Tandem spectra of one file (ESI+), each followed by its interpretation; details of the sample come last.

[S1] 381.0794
data = [(160.0972, 7), (203.0535, 100, "C6H12NaO6+"), (204.0544, 5), (219.0248, 7), (381.0798, 95, "C15H18NaO10+ precursor")]
ID: Composition C15H18NaO10+; not identified further. This scan alone may not settle the call. Elutes at 0.2 min.

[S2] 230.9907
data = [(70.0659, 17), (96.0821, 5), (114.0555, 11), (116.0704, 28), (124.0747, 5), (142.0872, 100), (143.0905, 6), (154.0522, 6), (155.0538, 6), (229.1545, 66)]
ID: Not annotated. Elutes at 0.4 min.

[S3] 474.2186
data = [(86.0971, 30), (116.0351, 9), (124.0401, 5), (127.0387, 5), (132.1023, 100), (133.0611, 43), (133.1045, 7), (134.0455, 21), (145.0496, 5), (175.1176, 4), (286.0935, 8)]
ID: By mass alone: 116.0351 C4H6NO3+, 86.0971 C5H12N+. Possible markers: 86.0971 (leucine or isoleucine immonium). Elutes at 0.4 min.

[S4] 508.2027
data = [(120.0809, 82, "C8H10N+"), (121.0842, 7), (149.0604, 7, "C9H9O2+"), (166.0868, 100, "C9H12NO2+"), (167.0905, 9), (317.0851, 13), (345.1303, 5)]
ID: Ion formula probably C21H34NO13+. Another ion of the same compound would help confirm this. Elutes at 0.5 min.

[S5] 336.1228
data = [(76.0218, 27, "C2H6NS+"), (84.0445, 37, "C4H6NO+"), (104.0710, 100, "C4H10NO2+"), (116.0168, 93, "C4H6NOS+"), (116.0709, 19, "C5H10NO2+"), (127.0375, 19, "C4H5N3O2+•"), (130.0509, 57, "C5H8NO3+"), (142.0324, 66, "C6H8NOS+"), (144.0112, 99, "C5H6NO2S+"), (170.0251, 21), (187.0518, 25, "C10H7N2O2+"), (190.0532, 54, "C7H12NO3S+"), (207.0779, 35, "C10H11N2O3+"), (233.0586, 43, "C8H13N2O4S+")]
ID: [M+H]+ of C12H21N3O6S; probably Glutathione ethyl ester, CCOC(=O)CNC(=O)C(CS)NC(=O)CCC(N)C(=O)O or a near isomer. Class: Carboxylic acids and derivatives. Elutes at 0.7 min.
Ranked candidates for C12H21N3O6S [M+H]+: Glutathione ethyl ester, CCOC(=O)CNC(=O)C(CS)NC(=O)CCC(N)C(=O)O: 76%; something else: 24%

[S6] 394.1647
data = [(84.0451, 8, "C4H6NO+"), (116.0164, 31, "C4H6NOS+"), (127.0583, 11, "C7H11S+"), (129.0663, 5, "C5H9N2O2+"), (130.0511, 11, "C5H8NO3+"), (142.0318, 8, "C6H8NOS+"), (144.0124, 32, "C5H6NO2S+"), (145.0678, 30), (162.0225, 100, "C5H8NO3S+"), (163.0263, 7), (164.0188, 5, "C4H6NO6+"), (230.0842, 4, "C10H16NO3S+"), (248.0965, 18, "C10H18NO4S+"), (319.1326, 11, "C13H23N2O5S+ (C2H5NO2 lost)")]
ID: [M+H]+ of C15H27N3O7S; a weak lead is CCCC(O)CSCC(NC(=O)CCC(N)C(=O)O)C(=O)NCC(=O)O or something close to it. Class: Carboxylic acids and derivatives. Elutes at 1.0 min.
Ranked candidates for C15H27N3O7S [M+H]+: NC(CCC(=O)NC(CSCCCCCO)C(=O)NCC(=O)O)C(=O)O: 9%; CC(C)(CCO)SCC(NC(=O)CCC(N)C(=O)O)C(=O)NCC(=O)O: 9%; CCCC(O)CSCC(NC(=O)CCC(N)C(=O)O)C(=O)NCC(=O)O: 5%; something else: 77%

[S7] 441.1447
data = [(108.0463, 8), (122.0646, 5, "C4H12NOS+"), (124.0882, 13, "C6H10N3+"), (131.0515, 15), (133.0664, 5), (139.0392, 100, "C7H7O3+"), (140.0420, 8), (156.0135, 8), (186.0340, 4), (204.0448, 18), (254.1032, 13, "C12H16NO5+"), (318.0669, 6, "C12H16NO7S+"), (441.1454, 25, "C18H25N4O7S+ precursor")]
ID: Likely Cc1cc(C)nc(NS(=O)(=O)c2ccc(NC3OC(CO)C(O)C(O)C3O)cc2)n1 (C18H24N4O7S, [M+H]+). Elutes at 1.1 min.
Ranked candidates for C18H24N4O7S [M+H]+: Cc1cc(C)nc(NS(=O)(=O)c2ccc(NC3OC(CO)C(O)C(O)C3O)cc2)n1: 72%; something else: 28%

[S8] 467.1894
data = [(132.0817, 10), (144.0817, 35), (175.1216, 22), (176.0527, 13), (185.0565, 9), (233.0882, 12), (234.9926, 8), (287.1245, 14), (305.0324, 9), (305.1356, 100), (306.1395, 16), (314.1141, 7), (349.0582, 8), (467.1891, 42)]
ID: Composition C21H32NaO10+; not identified further. This scan alone may not settle the call. Elutes at 1.6 min.

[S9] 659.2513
data = [(317.1213, 100, "C12H22NaO8+"), (318.1235, 13), (365.1232, 14)]
ID: C28H44NaO16+; most likely C28H44O16 as [M+Na]+. No structure assigned. Elutes at 1.7 min.

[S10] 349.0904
data = [(119.0462, 31, "C6H8NaO+"), (147.0453, 33, "C9H7O2+"), (185.0434, 100, "C6H10NaO5+"), (187.0385, 16), (188.1459, 21), (237.0315, 26), (332.2244, 20), (349.0925, 49, "C15H18NaO8+ precursor")]
ID: [M+Na]+ of C15H18O8; a weak lead is Coumaroyl Hexoside, O=C(C=Cc1ccc(O)cc1)OC1OC(CO)C(O)C(O)C1O or something close to it. Elutes at 2.1 min.
Ranked candidates for C15H18O8 [M+Na]+: Coumaroyl Hexoside, O=C(C=Cc1ccc(O)cc1)OC1OC(CO)C(O)C(O)C1O: 28%; O=C(O)C=Cc1ccc(OC2OC(CO)C(O)C(O)C2O)cc1: 4%; something else: 68%

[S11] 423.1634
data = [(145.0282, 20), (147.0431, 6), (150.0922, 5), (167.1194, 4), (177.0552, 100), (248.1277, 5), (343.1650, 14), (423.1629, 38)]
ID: No confident match or formula. Elutes at 2.2 min.

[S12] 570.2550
data = [(286.1820, 10, "C18H24NO2+"), (304.1915, 100, "C18H26NO3+"), (305.1951, 20), (306.1989, 4), (322.2023, 33, "C18H28NO4+"), (323.2051, 6), (526.2658, 22, "C26H40NO10+ (CO2 lost)"), (527.2668, 5), (570.2543, 63)]
ID: Ion formula probably C27H40NO12+. Elutes at 3.0 min.

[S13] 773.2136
data = [(207.1391, 12, "C13H19O2+"), (303.0505, 100, "C15H11O7+"), (304.0540, 16), (465.1036, 43, "C21H21O12+"), (466.1062, 10)]
ID: [M+H]+ of C33H40O21; a weak lead is CC1OC(OCC2OC(Oc3cc(O)c4c(=O)c(OC5OC(CO)C(O)C(O)C5O)c(-c5ccc(O)c(O)c5)oc4c3)C(O)C(O)C2O)C(O)C(O)C1O or something close to it. Class: Flavonoids. Elutes at 3.2 min.

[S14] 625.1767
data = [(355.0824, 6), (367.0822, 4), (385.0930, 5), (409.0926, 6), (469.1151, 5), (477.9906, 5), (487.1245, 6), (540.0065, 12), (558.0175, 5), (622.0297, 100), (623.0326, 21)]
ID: Composition C28H33O16+; not identified further. Much of the strong signal is not assigned to this ion. Elutes at 3.4 min.

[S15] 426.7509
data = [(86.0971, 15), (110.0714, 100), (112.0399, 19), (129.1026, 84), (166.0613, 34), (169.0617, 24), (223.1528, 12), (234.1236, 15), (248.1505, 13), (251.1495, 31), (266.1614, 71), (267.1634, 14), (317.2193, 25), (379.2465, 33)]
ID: By mass alone: 112.0399 C5H6NO2+, 110.0714 C5H8N3+, 86.0971 C5H12N+. Possible markers: 110.0714 (histidine immonium), 86.0971 (leucine or isoleucine immonium). Elutes at 3.5 min.

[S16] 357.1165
data = [(98.9768, 9), (107.0845, 9), (121.1016, 10, "C9H13+"), (158.9966, 10), (201.1641, 21), (243.0482, 12, "C8H12NaO7+"), (271.0429, 9, "C9H12NaO8+ (C5H10O lost)"), (271.1167, 17, "C11H20NaO6+ (C3H2O3 lost)"), (287.0375, 20, "C9H12NaO9+ (C5H10 lost)"), (305.0931, 14), (306.0940, 11), (313.1274, 53, "C13H22NaO7+ (CO2 lost)"), (355.1743, 14), (357.1157, 100, "C14H22NaO9+ precursor")]
ID: Ion formula probably C14H22NaO9+. Elutes at 3.5 min.

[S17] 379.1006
data = [(91.0539, 9, "C7H7+"), (127.0390, 10, "C6H7O3+"), (145.0267, 6, "C7H6NaO2+"), (145.1023, 11, "C11H13+"), (147.1170, 9, "C11H15+"), (157.1024, 15, "C12H13+"), (159.1164, 8), (161.1325, 9, "C12H17+"), (271.0424, 8, "C9H12NaO8+"), (293.1014, 22, "C13H18NaO6+ (C3H2O3 lost)"), (327.0769, 29), (328.0814, 11), (335.1098, 70, "C15H20NaO7+ (CO2 lost)"), (379.0999, 100, "C16H20NaO9+ precursor")]
ID: C16H20NaO9+; most likely C16H20O9 as [M+Na]+. No structure assigned. Elutes at 3.6 min.
Ranked candidates for C16H20O9 [M+Na]+: O=C(O)CC(=O)OCC1OC(OCc2ccccc2)C(O)C(O)C1O: 40%; Cc1ccc(OC2OC(COC(=O)CC(=O)O)C(O)C(O)C2O)cc1 (in silico): 6%; something else: 54%

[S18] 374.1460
data = [(91.0547, 35, "C7H7+"), (119.0863, 20, "C9H11+"), (127.0396, 24, "C6H7O3+"), (133.1021, 22, "C10H13+"), (135.0785, 19), (147.0810, 21, "C10H11O+"), (150.1060, 21), (157.1030, 23), (159.1174, 24, "C12H15+"), (177.1281, 57, "C12H17O+"), (189.1632, 18), (217.1590, 100), (218.1634, 20), (327.0749, 21)]
ID: [M+NH4]+ of C16H20O9; a weak lead is O=C(O)CC(=O)OCC1OC(OCc2ccccc2)C(O)C(O)C1O or something close to it. This scan alone may not settle the call. Elutes at 3.6 min.
Ranked candidates for C16H20O9 [M+NH4]+: O=C(O)CC(=O)OCC1OC(OCc2ccccc2)C(O)C(O)C1O: 53%; something else: 47%

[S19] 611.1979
data = [(85.0291, 5, "C4H5O2+"), (129.0552, 5, "C6H9O3+"), (153.0188, 13, "C7H5O4+"), (177.0553, 8, "C10H9O3+"), (195.0295, 6, "C9H7O5+"), (263.0555, 5, "C13H11O6+"), (303.0872, 100, "C16H15O6+"), (304.0907, 19)]
ID: [M+H]+ of C28H34O15; a weak lead is Hesperidin, COc1ccc(C2CC(=O)c3c(O)cc(OC4OC(COC5OC(C)C(O)C(O)C5O)C(O)C(O)C4O)cc3O2)cc1O or something close to it. Class: Flavonoids. Elutes at 3.7 min.
Ranked candidates for C28H34O15 [M+H]+: Hesperidin, COc1ccc(C2CC(=O)c3c(O)cc(OC4OC(COC5OC(C)C(O)C(O)C5O)C(O)C(O)C4O)cc3O2)cc1O: 52%; Neohesperidin, COc1ccc(C2CC(=O)c3c(O)cc(OC4OC(CO)C(O)C(O)C4OC4OC(C)C(O)C(O)C4O)cc3O2)cc1O: 15%; something else: 33%

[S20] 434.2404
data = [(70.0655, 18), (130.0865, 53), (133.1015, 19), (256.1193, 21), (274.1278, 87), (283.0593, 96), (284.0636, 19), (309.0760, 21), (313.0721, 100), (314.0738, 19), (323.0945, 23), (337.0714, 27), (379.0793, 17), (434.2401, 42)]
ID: Ion formula probably C20H36NO9+. This scan alone may not settle the call. Much of the strong signal is not assigned to this ion. Elutes at 3.8 min.

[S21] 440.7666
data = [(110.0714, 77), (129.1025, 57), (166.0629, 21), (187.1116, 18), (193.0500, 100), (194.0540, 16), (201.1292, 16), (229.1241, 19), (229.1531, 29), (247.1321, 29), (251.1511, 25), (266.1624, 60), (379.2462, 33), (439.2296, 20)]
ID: By mass alone: 110.0714 C5H8N3+. Possible markers: 110.0714 (histidine immonium). Elutes at 3.8 min.

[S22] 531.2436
data = [(95.0862, 16, "C7H11+"), (103.0391, 36, "C4H7O3+"), (109.0292, 11, "C6H5O2+"), (123.0798, 35), (127.0393, 82, "C6H7O3+"), (135.1177, 13, "C10H15+"), (145.0502, 71, "C6H9O4+"), (149.0969, 56, "C10H13O+"), (163.0608, 23, "C6H11O5+"), (167.0704, 16, "C9H11O3+"), (189.1276, 30, "C13H17O+"), (207.1388, 100, "C13H19O2+"), (208.1421, 17), (471.2208, 16)]
ID: C25H39O12+; most likely C25H38O12 as [M+H]+. No structure assigned. Elutes at 3.9 min.

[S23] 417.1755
data = [(121.1016, 12, "C9H13+"), (123.1178, 15, "C9H15+"), (127.0388, 13, "C6H7O3+"), (133.1013, 13, "C10H13+"), (151.1119, 19, "C10H15O+"), (169.1229, 100, "C10H17O2+"), (170.1254, 11), (177.1282, 40, "C12H17O+"), (217.1599, 20, "C15H21O+"), (235.1704, 73, "C15H23O2+"), (253.1813, 18, "C15H25O3+"), (331.1356, 13), (373.1472, 44), (417.1693, 23)]
ID: Composition C19H29O10+; not identified further. This scan alone may not settle the call. Elutes at 3.9 min.

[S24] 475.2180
data = [(109.0663, 6), (127.0391, 11, "C6H7O3+"), (133.1017, 7, "C10H13+"), (137.0962, 100, "C9H13O+"), (138.1000, 8), (149.0970, 15, "C10H13O+"), (149.1319, 5), (151.1125, 8, "C10H15O+"), (161.1328, 9, "C12H17+"), (169.0505, 20, "C8H9O4+"), (189.1275, 7, "C13H17O+"), (191.1427, 11), (207.1389, 13, "C13H19O2+"), (209.1548, 16, "C13H21O2+")]
ID: Ion formula probably C22H35O11+. Elutes at 3.9 min.

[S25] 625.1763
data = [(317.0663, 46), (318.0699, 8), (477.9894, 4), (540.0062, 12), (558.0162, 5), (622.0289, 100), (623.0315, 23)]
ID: Composition C28H33O16+; not identified further. Much of the strong signal is not assigned to this ion. Elutes at 4.0 min.

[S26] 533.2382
data = [(95.0133, 16, "C5H3O2+"), (161.0604, 100, "C10H9O2+"), (162.0639, 15), (175.0769, 17, "C11H11O2+"), (187.0770, 17, "C12H11O2+"), (205.0502, 15, "C11H9O4+"), (243.1011, 22), (321.1833, 18), (349.1820, 19, "C23H25O3+"), (367.1916, 24, "C23H27O4+"), (369.2070, 21, "C23H29O4+"), (409.2012, 17, "C25H29O5+"), (413.1978, 15, "C24H29O6+"), (515.2267, 16, "C28H35O9+ (H2O lost)")]
ID: [M+H]+ of C28H36O10; a weak lead is Nomilinic acid, CC(=O)OC(CC(=O)O)C1(C)C(C(C)(C)O)CC(=O)C2(C)C1CCC1(C)C(c3ccoc3)OC(=O)C3OC312 or something close to it. Elutes at 4.3 min.
Ranked candidates for C28H36O10 [M+H]+: Nomilinic acid, CC(=O)OC(CC(=O)O)C1(C)C(C(C)(C)O)CC(=O)C2(C)C1CCC1(C)C(c3ccoc3)OC(=O)C3OC312: 48%; CC(=O)OC(C)(C)C1C(=O)CC2(C)C(CCC3(C)C(c4ccoc4)OC(=O)C4OC432)C1(C)C(O)CC(=O)O: 6%; CC(=O)OC1CC2C(C)(C)OC(=O)CC(O)C2(C)C2C(O)CC3(C)C(c4ccoc4)OC(=O)C4OC43C12C: 5%; something else: 41%

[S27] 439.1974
data = [(105.0351, 28), (107.0871, 12), (109.1007, 11, "C8H13+"), (121.1026, 12, "C9H13+"), (133.1015, 100, "C10H13+"), (135.0814, 14, "C9H11O+"), (137.0956, 75), (149.1330, 17, "C11H17+"), (191.1425, 40), (192.1453, 12), (203.0547, 21, "C8H11O6+"), (355.1699, 13), (397.1863, 46, "C20H29O8+ (C2H2O lost)"), (437.2130, 12)]
ID: Composition C22H31O9+; not identified further. This scan alone may not settle the call. Elutes at 4.3 min.

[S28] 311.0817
data = [(92.0500, 15, "C6H6N+"), (108.0449, 35, "C6H6NO+"), (141.0537, 5), (154.0619, 11, "C6H8N3O2+"), (155.0694, 9), (156.0119, 40, "C6H6NO2S+"), (156.0775, 100, "C6H10N3O2+"), (157.0804, 6), (173.0592, 7), (218.0235, 10, "C6H8N3O4S+ (C6H7N lost)"), (230.0804, 5), (245.1041, 12, "C12H13N4O2+ (H2O2S lost)"), (311.0825, 24, "C12H15N4O4S+ precursor")]
ID: Likely Sulfadimethoxine, COc1cc(NS(=O)(=O)c2ccc(N)cc2)nc(OC)n1 (C12H14N4O4S, [M+H]+). Class: Benzene and substituted derivatives. Elutes at 4.4 min.
Ranked candidates for C12H14N4O4S [M+H]+: Sulfadimethoxine, COc1cc(NS(=O)(=O)c2ccc(N)cc2)nc(OC)n1: 79%; sulphamoprine, COc1cc(OC)nc(NS(=O)(=O)c2ccc(N)cc2)n1: 9%; Sulfadoxine, COc1ncnc(NS(=O)(=O)c2ccc(N)cc2)c1OC: 5%; something else: 7%

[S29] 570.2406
data = [(85.0290, 10, "C4H5O2+"), (103.0392, 12, "C4H7O3+"), (109.0289, 24, "C6H5O2+"), (127.0394, 100, "C6H7O3+"), (145.0504, 27, "C6H9O4+"), (187.0607, 12, "C8H11O5+"), (213.0401, 20, "C9H9O6+"), (231.0514, 32, "C9H11O7+"), (273.0622, 12, "C11H13O8+"), (291.0721, 14, "C11H15O9+"), (375.0940, 14), (469.2045, 16), (489.1955, 13), (531.2064, 55)]
ID: C23H40NO15+; most likely C23H36O15 as [M+NH4]+. No structure assigned. Elutes at 4.5 min.

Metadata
Source given for the study: food metagenome
Instrument: maXis
Method: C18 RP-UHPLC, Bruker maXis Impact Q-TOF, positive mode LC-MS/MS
Material: food and beverage
Extract: ethanol
Dataset: Global Foodomics dataset 3500
Keywords: food
